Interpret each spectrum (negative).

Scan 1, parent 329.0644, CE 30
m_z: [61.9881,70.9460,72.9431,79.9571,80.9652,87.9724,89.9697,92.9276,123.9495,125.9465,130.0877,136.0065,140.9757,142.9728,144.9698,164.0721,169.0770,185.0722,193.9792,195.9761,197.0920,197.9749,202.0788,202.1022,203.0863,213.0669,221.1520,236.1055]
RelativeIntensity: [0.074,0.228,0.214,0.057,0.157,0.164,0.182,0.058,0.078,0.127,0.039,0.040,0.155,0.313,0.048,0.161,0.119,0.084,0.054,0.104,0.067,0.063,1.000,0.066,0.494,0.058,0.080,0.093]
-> Reads as inorganic or metal-containing ion. (p = 0.80). It comes off at 2.1 min.

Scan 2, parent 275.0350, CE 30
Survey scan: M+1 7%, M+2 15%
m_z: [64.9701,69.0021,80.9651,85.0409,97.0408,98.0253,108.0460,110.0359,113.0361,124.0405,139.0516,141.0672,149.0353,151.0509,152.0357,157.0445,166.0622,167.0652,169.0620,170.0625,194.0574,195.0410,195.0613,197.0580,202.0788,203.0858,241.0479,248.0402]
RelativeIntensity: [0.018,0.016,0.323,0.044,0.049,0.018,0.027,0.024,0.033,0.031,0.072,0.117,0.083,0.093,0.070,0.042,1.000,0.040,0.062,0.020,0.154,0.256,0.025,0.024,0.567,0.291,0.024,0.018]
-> Small ions: 169.0620 C7H9N2O3-, 151.0509 C7H7N2O2-, 149.0353 C7H5N2O2-, 141.0672 C6H9N2O2-, 139.0516 C6H7N2O2-. No formula scored well. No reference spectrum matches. It comes off at 2.2 min.

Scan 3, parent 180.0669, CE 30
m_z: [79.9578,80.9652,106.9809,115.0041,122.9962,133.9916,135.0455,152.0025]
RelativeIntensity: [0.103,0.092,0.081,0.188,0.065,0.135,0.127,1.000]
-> No formula scored well. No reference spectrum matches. The spectrum may be mixed. It comes off at 2.2 min.

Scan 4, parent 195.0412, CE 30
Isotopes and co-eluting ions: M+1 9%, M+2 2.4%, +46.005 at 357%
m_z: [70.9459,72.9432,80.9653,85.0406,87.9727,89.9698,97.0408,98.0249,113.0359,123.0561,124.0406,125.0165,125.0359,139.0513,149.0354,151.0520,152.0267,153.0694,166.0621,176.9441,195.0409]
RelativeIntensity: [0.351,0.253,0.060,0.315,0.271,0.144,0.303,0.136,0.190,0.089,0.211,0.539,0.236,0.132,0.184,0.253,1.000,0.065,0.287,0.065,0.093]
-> Composition C8H7N2O4-; not identified further. This ion alone may not settle the call. Much of the strong signal is not assigned to this ion. It comes off at 2.2 min.

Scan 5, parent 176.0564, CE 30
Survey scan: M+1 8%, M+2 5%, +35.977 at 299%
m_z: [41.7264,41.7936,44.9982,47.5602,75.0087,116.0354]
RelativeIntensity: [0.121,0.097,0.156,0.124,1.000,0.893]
assignment: [null,null,"CHO2-",null,"C2H3O3-","C4H6NO3- (C2H4O2 lost)"]
-> Composition C6H10NO5-; not identified further. (p = 0.95). It comes off at 2.3 min.

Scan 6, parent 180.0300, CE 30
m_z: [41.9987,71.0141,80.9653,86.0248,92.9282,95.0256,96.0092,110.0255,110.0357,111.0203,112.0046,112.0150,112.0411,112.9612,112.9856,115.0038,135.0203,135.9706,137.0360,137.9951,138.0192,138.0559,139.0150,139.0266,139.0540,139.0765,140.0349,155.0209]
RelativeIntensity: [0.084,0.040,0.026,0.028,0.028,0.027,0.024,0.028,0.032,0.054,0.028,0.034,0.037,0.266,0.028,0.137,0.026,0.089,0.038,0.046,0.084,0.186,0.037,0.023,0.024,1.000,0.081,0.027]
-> Best ion formula, uncertain: C8H6NO4-. This scan alone may not settle the call. Much of the strong signal is not assigned to this ion. The spectrum may be mixed. It comes off at 2.3 min.

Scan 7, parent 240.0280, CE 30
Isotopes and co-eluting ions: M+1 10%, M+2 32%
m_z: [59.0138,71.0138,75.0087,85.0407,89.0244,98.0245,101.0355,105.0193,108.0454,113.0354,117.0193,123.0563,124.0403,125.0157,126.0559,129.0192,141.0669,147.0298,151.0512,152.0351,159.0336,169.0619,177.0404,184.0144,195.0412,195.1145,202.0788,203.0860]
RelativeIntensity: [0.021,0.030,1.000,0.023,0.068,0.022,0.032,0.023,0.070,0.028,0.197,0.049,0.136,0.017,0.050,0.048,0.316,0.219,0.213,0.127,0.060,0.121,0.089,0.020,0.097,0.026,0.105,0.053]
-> Best ion formula, uncertain: C11H7NNaO4-. This ion alone may not settle the call. It comes off at 2.3 min.

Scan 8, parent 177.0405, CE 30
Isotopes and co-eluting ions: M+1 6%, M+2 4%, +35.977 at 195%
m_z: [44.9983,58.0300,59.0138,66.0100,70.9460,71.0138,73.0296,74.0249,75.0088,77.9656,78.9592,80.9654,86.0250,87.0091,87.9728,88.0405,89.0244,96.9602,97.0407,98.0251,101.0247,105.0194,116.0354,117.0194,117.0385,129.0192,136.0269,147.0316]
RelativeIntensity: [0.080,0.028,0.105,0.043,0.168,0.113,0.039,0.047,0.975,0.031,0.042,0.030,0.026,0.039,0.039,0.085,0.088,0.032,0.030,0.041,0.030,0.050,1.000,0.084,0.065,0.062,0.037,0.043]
assignment: ["CHO2-",null,"C2H3O2-",null,null,"C3H3O2-",null,null,"C2H3O3-",null,null,null,null,null,null,null,"C3H5O3- (C3H4O3 lost)",null,null,null,null,"C3H5O4- (C3H4O2 lost)",null,"C4H5O4- (C2H4O2 lost)",null,"C5H5O4- (CH4O2 lost)",null,null]
-> Likely formula C6H10O6 ([M-H]-, ion C6H9O6-). (p = 0.92). It comes off at 2.4 min.
Ranked candidates for C6H10O6 [M-H]-: Glucono-1,5-lactone, O=C1OC(CO)C(O)C(O)C1O 0.07 | galacto-hexodialdose, O=CC(O)C(O)C(O)C(O)C=O 0.03 | something else 0.90

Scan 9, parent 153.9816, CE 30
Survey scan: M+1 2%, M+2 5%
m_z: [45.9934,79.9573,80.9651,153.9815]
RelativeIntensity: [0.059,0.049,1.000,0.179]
assignment: [null,null,"HO3S- (C2H3NO2 lost)","C2H4NO5S- precursor"]
-> Tentatively 2-nitroethanesulfonic acid, O=[N+]([O-])CCS(=O)(=O)O or a related isomer (C2H5NO5S, [M-H]-). (p = 0.52). It comes off at 2.4 min.
Ranked candidates for C2H5NO5S [M-H]-: 2-nitroethanesulfonic acid, O=[N+]([O-])CCS(=O)(=O)O 0.47 | something else 0.53

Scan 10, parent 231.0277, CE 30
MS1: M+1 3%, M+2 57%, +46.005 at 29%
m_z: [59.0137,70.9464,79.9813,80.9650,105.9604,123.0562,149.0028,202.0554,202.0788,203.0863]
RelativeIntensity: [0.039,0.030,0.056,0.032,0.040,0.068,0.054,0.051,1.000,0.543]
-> Best ion formula, uncertain: C7H8N3O4S-. What was isolated is the M+1 isotope of that ion. It comes off at 2.4 min.

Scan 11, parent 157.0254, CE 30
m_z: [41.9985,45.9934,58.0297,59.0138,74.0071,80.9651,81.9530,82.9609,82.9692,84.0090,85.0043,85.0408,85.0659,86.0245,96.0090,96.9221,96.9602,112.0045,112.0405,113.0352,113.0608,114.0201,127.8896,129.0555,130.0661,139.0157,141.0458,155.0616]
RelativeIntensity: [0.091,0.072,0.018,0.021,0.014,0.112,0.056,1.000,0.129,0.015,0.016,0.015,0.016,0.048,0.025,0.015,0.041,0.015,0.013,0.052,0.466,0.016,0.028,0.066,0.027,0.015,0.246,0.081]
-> Small ions: 113.0352 C4H5N2O2-. No formula scored well. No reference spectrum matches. The spectrum may be mixed. It comes off at 2.5 min.

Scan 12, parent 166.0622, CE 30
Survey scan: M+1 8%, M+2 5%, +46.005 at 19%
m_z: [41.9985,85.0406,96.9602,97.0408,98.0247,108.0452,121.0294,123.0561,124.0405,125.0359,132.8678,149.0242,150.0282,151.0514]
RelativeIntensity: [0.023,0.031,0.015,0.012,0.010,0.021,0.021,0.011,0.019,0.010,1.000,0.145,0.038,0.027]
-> Composition C7H8N3O2-; not identified further. This scan alone may not settle the call. Much of the strong signal is not assigned to this ion. It comes off at 2.6 min.

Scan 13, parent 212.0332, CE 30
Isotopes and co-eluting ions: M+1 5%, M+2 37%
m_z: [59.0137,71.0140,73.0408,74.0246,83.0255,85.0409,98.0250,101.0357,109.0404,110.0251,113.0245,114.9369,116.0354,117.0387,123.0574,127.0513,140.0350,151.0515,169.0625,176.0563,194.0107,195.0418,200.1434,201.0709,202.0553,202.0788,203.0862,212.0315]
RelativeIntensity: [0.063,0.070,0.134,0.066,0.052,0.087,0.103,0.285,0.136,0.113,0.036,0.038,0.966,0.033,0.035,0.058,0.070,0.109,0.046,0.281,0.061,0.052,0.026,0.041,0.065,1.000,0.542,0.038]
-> Best ion formula, uncertain: C6H11ClNO5-. Much of the strong signal is not assigned to this ion. It comes off at 2.7 min.

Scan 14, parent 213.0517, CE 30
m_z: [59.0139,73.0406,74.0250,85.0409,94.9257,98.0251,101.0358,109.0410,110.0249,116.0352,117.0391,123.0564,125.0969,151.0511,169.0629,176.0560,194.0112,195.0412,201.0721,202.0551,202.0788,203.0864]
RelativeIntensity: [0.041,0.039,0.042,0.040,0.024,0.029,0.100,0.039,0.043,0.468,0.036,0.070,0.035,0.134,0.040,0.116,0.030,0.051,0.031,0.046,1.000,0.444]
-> Best ion formula, uncertain: C8H9N2O5-. Much of the strong signal is not assigned to this ion. The spectrum may be mixed. It comes off at 2.7 min.

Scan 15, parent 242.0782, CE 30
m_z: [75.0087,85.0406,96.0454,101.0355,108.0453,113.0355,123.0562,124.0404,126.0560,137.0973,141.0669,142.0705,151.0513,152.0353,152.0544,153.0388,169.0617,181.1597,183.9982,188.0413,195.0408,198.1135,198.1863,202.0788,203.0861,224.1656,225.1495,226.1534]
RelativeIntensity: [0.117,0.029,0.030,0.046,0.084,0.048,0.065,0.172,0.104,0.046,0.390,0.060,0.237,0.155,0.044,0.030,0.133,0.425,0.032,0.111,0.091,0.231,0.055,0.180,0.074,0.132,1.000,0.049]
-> Best ion formula, uncertain: C9H12N3O5-. This scan alone may not settle the call. The spectrum may be mixed. It comes off at 2.7 min.

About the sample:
Instrument: Thermo Orbitrap Exploris 120
Study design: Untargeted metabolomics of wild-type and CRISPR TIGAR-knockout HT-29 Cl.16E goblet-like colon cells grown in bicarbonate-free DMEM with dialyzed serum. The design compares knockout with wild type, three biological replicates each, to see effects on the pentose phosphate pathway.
Preparation in this study: Cells scraped in cold 80% methanol, sonicated, dried under nitrogen, reconstituted; HILIC (BEH Amide) negative-mode Orbitrap Exploris 120, m/z 70-1050, MS2 HCD; pooled QC injected every 10 runs.
Run type: pooled QC
Run details: material: Tumor cells; chromatography: HILIC; ACQUITY UPLC BEH Amide (150 x 2.1 mm, 1.7 μm)
Study: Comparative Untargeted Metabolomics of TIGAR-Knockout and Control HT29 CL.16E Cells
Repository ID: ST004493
